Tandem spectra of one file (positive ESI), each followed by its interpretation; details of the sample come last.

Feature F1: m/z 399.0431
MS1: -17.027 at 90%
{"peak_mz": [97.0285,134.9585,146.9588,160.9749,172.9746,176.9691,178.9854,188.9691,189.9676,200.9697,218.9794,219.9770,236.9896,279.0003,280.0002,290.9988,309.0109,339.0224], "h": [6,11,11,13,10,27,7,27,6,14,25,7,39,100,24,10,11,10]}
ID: Mass differences fit C6H10O5 to 236.9896, C6H12O6 to 218.9794. No confident formula. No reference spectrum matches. tR 103 s. Energy setting: 40.

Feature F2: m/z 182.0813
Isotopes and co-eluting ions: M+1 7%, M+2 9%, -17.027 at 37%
{"peak_mz": [55.9352,71.9298,72.9378,89.9403,90.9482,91.0546,95.0495,105.9351,117.9350,119.0493,123.0442,123.9454,136.0755,147.0439,149.9610,165.0546,167.9717,182.0815], "h": [10,5,5,5,6,17,7,26,3,30,42,7,100,16,21,47,7,8], "ann": ["","","","","","C7H7+ (loss of C2H5NO3)","C6H7O+ (loss of C3H5NO2)","","","C8H7O+ (loss of CH5NO2)","C7H7O2+ (loss of C2H5NO)","","C8H10NO+ (loss of CH2O2)","C9H7O2+ (loss of H2O + NH3)","","C9H9O3+ (loss of NH3)","","precursor"]}
ID: [M+H]+ of C9H11NO3; probably Tyrosine, NC(Cc1ccc(O)cc1)C(=O)O or a near isomer. Class: Carboxylic acids and derivatives. Confidence 0.90. tR 102 s. Energy setting: 40.
Chance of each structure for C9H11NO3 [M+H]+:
  50% Tyrosine, NC(Cc1ccc(O)cc1)C(=O)O
  50% not listed

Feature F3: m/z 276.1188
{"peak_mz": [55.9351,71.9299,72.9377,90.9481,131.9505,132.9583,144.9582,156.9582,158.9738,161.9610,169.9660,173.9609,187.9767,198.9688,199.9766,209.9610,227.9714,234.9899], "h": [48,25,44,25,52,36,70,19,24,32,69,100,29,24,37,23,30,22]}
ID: Likely inorganic or metal-containing ion. Confidence 0.80. The spectrum may be mixed. tR 102 s. Energy setting: 40.

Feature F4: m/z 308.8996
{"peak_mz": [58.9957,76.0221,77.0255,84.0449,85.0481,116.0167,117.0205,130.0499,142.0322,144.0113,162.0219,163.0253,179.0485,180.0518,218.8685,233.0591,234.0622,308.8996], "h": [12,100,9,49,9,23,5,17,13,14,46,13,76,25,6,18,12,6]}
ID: By mass alone: 84.0449 C4H6NO+. Possible markers: 84.0449 (glutamate or glutamine fragment). No confident formula. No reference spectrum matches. The spectrum may be mixed. tR 102 s. Energy setting: 40.

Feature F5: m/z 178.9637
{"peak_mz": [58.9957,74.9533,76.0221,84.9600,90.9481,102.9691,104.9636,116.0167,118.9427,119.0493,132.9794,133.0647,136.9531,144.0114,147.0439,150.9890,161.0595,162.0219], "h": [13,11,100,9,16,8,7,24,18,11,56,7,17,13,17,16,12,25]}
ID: Likely inorganic or metal-containing ion. This scan alone may not settle the call. Confidence 0.78. The spectrum may be mixed. tR 103 s. Energy setting: 40.

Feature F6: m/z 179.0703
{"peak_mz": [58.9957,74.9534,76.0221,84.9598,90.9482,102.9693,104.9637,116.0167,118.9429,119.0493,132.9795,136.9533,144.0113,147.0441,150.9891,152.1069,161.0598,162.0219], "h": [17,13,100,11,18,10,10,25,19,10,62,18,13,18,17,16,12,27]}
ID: Tentative composition C10H11O3+. The call may need more than this one scan. Much of the strong signal is not assigned to this ion. The spectrum may be mixed. tR 102 s. Energy setting: 40.

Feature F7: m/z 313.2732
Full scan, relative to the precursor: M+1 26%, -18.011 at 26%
{"peak_mz": [57.0343,57.0705,71.0860,85.0290,85.1017,95.0857,97.0286,133.9194,136.0618,142.9831,181.0496,300.9504,313.2730], "h": [12,28,18,8,12,16,17,7,29,8,18,16,100], "ann": ["C3H5O+","C4H9+","C5H11+","C4H5O2+","C6H13+","C7H11+","C5H5O2+","","","","","","precursor"]}
ID: The ion is C19H37O3+. This scan alone may not settle the call. Confidence 0.93. tR 103 s. Energy setting: 40.

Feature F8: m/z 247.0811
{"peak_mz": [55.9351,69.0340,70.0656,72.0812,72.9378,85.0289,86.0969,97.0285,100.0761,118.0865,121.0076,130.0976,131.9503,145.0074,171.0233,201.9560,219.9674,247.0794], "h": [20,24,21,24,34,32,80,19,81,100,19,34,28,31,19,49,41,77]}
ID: Mass differences fit C6H10O5 to 85.0289. By mass alone: 100.0761 C5H10NO+, 97.0285 C5H5O2+, 85.0289 C4H5O2+, 72.0812 C4H10N+, 70.0656 C4H8N+, 69.0340 C4H5O+. Possible markers: 70.0656 (proline immonium). No confident formula. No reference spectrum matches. The spectrum may be mixed. tR 101 s. Energy setting: 40.

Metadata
Sample origin: Triticum aestivum
MS platform: Thermo Q Exactive HF-X Orbitrap
Material: grain
Method: positive polarity, C18
Extract: 80% methanol
Strain: Zhengmai 7698
Sample: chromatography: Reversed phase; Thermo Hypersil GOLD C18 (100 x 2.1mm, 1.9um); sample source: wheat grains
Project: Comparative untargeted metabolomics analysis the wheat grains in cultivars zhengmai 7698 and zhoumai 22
